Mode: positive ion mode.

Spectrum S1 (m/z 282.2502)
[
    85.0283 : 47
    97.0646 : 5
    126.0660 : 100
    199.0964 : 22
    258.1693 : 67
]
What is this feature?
Unassigned.

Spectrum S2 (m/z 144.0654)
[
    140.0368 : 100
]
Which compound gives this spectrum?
Tentative composition C6H10NO3+. Much of the strong signal is not assigned to this ion.

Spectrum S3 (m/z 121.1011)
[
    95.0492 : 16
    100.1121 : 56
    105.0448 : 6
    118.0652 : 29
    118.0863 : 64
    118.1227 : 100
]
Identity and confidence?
Unknown.
